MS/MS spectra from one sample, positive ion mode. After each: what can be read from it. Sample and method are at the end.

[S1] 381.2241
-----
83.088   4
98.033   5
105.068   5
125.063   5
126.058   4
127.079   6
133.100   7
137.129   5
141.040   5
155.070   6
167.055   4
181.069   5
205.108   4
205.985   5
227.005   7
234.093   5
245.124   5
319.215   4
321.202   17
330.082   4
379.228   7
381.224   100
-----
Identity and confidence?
Best ion formula, uncertain: C19H34NaO6+. This scan alone may not settle the call. tR 365 s.

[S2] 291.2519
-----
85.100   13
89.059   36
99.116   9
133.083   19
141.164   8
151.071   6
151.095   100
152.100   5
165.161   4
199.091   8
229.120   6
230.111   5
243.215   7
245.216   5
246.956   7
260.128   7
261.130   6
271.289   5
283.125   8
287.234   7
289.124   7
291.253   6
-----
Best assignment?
Likely formula C16H34O4 ([M+H]+, ion C16H35O4+). Class: Organooxygen compounds. This scan alone may not settle the call. tR 352 s.
Peak assignments: 85.100 C6H13+; 99.116 C7H15+ (loss of C9H20O4); 151.095 C6H15O4+ (loss of C10H20); 291.253 precursor
Candidates for C16H34O4 [M+H]+, with the chance of each: 2-[2-(2-decoxyethoxy)ethoxy]ethanol, CCCCCCCCCCOCCOCCOCCO: 39%; other: 61%

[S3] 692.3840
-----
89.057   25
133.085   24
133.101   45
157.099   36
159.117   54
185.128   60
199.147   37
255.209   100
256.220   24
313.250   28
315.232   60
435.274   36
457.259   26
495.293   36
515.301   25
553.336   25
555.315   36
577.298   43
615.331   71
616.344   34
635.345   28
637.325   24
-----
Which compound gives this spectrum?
Best ion formula, uncertain: C33H58NO14+. This scan alone may not settle the call. tR 363 s.
Peak assignments: 133.085 C6H13O3+; 133.101 C10H13+; 157.099 C12H13+; 159.117 C12H15+; 199.147 C15H19+; 255.209 C19H27+; 313.250 C22H33O+; 315.232 C21H31O2+; 435.274 C25H39O6+; 457.259 C20H41O11+; 495.293 C27H43O8+ (loss of C6H15NO6); 553.336 C30H49O9+ (loss of C3H9NO5); 555.315 C29H47O10+ (loss of C4H11NO4); 577.298 C31H45O10+ (loss of C2H13NO4); 615.331 C31H51O12+ (loss of C2H7NO2)

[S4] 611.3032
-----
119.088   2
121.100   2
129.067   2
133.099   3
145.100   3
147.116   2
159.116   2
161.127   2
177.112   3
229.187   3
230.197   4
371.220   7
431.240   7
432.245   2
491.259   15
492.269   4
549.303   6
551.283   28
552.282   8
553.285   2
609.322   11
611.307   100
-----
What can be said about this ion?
Losses from the precursor: C2H4O2 to 551.283, C6H12O6 to 431.240. Fragments with one fitting formula: 159.116 C12H15+, 147.116 C11H15+, 145.100 C11H13+. tR 359 s.

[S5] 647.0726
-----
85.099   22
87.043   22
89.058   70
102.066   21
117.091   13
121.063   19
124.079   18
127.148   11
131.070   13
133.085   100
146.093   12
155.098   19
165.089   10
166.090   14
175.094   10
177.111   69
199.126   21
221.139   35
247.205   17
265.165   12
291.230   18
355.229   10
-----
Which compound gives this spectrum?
Fragments with one fitting formula: 127.148 C9H19+, 117.091 C6H13O2+, 89.058 C4H9O2+, 87.043 C4H7O2+, 85.099 C6H13+. Possible markers: 89.058 (polyethylene glycol unit). tR 367 s.

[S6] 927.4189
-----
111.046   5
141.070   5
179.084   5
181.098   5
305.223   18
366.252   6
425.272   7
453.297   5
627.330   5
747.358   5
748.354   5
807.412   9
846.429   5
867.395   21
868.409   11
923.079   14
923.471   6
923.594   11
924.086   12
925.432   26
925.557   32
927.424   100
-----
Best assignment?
Losses from the precursor: C2H4O2 to 867.395, C6H12O6 to 747.358. Fragments with one fitting formula: 141.070 C11H9+. tR 366 s.

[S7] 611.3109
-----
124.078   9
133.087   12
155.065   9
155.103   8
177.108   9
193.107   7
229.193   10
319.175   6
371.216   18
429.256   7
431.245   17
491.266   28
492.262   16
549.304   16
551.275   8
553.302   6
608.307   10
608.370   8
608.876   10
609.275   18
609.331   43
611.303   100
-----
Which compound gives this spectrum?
Losses from the precursor: C6H12O6 to 431.245. tR 350 s.

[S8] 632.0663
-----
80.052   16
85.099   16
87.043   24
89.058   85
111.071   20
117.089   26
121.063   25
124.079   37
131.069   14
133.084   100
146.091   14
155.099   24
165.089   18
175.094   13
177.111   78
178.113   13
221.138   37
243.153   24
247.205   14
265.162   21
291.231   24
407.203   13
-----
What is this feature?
Fragments with one fitting formula: 89.058 C4H9O2+, 87.043 C4H7O2+. Possible markers: 89.058 (polyethylene glycol unit). tR 368 s.

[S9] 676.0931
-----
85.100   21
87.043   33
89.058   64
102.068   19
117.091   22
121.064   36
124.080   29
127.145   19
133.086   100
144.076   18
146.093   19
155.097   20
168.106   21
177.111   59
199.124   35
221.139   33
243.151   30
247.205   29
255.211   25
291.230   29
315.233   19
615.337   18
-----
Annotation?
Fragments with one fitting formula: 89.058 C4H9O2+, 87.043 C4H7O2+, 85.100 C6H13+. Possible markers: 89.058 (polyethylene glycol unit). tR 367 s.

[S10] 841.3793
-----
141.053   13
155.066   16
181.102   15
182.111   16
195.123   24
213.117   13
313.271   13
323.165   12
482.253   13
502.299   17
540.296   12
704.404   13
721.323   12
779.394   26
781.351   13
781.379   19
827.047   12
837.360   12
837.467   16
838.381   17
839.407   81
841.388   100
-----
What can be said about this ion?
Losses from the precursor: C2H4O2 to 781.351. tR 350 s.

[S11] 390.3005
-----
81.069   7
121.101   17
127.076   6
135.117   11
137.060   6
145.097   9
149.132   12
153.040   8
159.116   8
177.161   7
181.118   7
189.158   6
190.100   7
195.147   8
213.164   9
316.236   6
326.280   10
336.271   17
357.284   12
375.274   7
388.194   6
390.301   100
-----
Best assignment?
Best ion formula, uncertain: C24H40NO3+. tR 360 s.
Peak assignments: 81.069 C6H9+; 121.101 C9H13+; 135.117 C10H15+; 149.132 C11H17+; 159.116 C12H15+; 177.161 C13H21+; 213.164 C16H21+ (loss of C8H19NO3); 326.280 C23H36N+ (loss of CH2O2 + H2O); 390.301 precursor
Candidates, with the chance of each: Anagestone acetate, CC(=O)OC1(C(C)=O)CCC2C3CC(C)C4=CCCCC4(C)C3CCC21C as [M+NH4]+: 11%; CC(CNCC(=O)O)C1CCC2C3CC=C4CC(O)CCC4(C)C3CCC12C as [M+H]+: 3%; other: 86%

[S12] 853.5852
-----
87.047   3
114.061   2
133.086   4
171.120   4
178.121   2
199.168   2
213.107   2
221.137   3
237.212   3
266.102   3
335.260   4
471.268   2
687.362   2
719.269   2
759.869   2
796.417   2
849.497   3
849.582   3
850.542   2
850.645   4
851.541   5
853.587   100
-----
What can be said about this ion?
Best ion formula, uncertain: C42H86NaO15+. This ion alone may not settle the call. tR 363 s.

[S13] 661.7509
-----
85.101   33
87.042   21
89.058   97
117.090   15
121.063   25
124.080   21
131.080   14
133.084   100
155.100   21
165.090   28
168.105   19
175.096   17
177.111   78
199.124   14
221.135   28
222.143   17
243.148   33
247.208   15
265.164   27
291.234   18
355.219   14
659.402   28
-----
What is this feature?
Fragments with one fitting formula: 131.080 C5H11N2O2+, 89.058 C4H9O2+, 85.101 C6H13+. Possible markers: 89.058 (polyethylene glycol unit). tR 367 s.

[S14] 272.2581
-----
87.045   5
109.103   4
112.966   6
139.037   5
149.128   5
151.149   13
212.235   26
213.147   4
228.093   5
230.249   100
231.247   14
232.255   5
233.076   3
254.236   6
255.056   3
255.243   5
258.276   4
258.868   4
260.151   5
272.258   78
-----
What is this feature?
Ion formula C16H34NO2+; adduct and structure open. This scan alone may not settle the call. tR 361 s.

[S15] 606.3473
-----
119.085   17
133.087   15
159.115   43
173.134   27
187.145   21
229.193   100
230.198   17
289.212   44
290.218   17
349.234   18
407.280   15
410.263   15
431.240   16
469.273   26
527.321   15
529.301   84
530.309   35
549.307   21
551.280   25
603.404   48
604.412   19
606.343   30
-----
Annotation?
Best ion formula, uncertain: C29H52NO12+. This scan alone may not settle the call. tR 359 s.
Peak assignments: 119.085 C9H11+; 159.115 C12H15+; 229.193 C17H25+; 289.212 C19H29O2+; 349.234 C21H33O4+; 469.273 C25H41O8+ (loss of C4H11NO4); 527.321 C28H47O9+ (loss of CH5NO3); 529.301 C27H45O10+ (loss of C2H7NO2); 530.309 C23H48NO12+ (loss of C6H4); 606.343 precursor

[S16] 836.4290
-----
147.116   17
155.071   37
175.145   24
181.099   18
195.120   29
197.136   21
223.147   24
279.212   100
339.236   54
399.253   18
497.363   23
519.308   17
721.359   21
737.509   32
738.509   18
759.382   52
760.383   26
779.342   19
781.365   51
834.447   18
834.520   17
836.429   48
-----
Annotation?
Best ion formula, uncertain: C39H66NO18+. This scan alone may not settle the call. tR 360 s.
Peak assignments: 147.116 C11H15+; 181.099 C14H13+; 195.120 C8H19O5+; 223.147 C17H19+; 279.212 C14H31O5+; 339.236 C16H35O7+; 721.359 C34H57O16+ (loss of C5H9NO2); 836.429 precursor

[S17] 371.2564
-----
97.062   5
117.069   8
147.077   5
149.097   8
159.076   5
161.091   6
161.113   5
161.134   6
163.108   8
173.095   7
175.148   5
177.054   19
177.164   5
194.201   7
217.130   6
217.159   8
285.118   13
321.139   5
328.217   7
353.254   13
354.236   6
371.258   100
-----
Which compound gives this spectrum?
Best ion formula, uncertain: C24H35O3+. tR 349 s.

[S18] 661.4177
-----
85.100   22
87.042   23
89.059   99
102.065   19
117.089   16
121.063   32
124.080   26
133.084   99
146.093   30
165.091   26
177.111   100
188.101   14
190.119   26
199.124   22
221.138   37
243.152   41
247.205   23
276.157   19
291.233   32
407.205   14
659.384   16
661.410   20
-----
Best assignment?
Fragments with one fitting formula: 89.059 C4H9O2+, 85.100 C6H13+. Possible markers: 89.059 (polyethylene glycol unit). tR 367 s.

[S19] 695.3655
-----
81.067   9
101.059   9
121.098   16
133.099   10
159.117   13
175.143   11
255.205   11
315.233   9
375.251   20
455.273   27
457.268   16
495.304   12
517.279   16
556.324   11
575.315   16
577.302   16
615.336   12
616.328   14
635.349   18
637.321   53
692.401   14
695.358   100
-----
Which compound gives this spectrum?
Best ion formula, uncertain: C36H55O13+. This scan alone may not settle the call. tR 362 s.
Peak assignments: 101.059 C5H9O2+; 133.099 C10H13+; 159.117 C12H15+; 375.251 C23H35O4+; 455.273 C28H39O5+; 495.304 C31H43O5+; 575.315 C32H47O9+ (loss of C4H8O4); 577.302 C31H45O10+ (loss of C5H10O3); 615.336 C31H51O12+ (loss of C5H4O); 637.321 C33H49O12+ (loss of C3H6O); 695.358 precursor

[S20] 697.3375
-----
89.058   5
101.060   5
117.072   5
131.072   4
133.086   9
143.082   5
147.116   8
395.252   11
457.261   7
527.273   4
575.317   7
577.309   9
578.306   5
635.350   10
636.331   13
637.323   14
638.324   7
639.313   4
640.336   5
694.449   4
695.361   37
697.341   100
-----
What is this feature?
Best ion formula, uncertain: C33H54NaO14+. This scan alone may not settle the call. tR 358 s.
Peak assignments: 89.058 C4H9O2+; 101.060 C5H9O2+; 133.086 C6H13O3+; 147.116 C11H15+; 395.252 C24H36NaO3+; 457.261 C20H41O11+; 637.323 C33H49O12+ (loss of H5NaO2); 697.341 precursor

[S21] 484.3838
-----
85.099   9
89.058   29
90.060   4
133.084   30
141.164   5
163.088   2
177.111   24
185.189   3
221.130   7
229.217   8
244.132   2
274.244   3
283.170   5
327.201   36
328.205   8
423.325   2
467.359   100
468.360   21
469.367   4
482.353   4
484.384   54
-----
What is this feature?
Best ion formula, uncertain: C24H54NO8+. This scan alone may not settle the call. tR 354 s.

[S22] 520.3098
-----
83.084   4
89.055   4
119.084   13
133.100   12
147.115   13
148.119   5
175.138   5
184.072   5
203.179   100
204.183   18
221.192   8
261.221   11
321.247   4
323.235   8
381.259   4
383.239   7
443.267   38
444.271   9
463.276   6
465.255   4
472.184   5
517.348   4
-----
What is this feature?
Best ion formula, uncertain: C25H46NO10+. tR 363 s.
Peak assignments: 83.084 C6H11+; 119.084 C9H11+; 133.100 C10H13+; 147.115 C11H15+; 203.179 C15H23+; 261.221 C18H29O+; 323.235 C23H31O+ (loss of C2H15NO9); 383.239 C21H35O6+ (loss of C4H11NO4)

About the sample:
Organism or sample type: Homo sapiens
Instrument: maXis impact HD
Preparation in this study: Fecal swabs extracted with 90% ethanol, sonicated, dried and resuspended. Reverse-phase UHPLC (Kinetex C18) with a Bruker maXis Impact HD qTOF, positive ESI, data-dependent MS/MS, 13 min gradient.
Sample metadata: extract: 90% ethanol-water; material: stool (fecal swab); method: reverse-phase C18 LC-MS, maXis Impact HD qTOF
Study: American Gut Phase 1 - Metabolomics
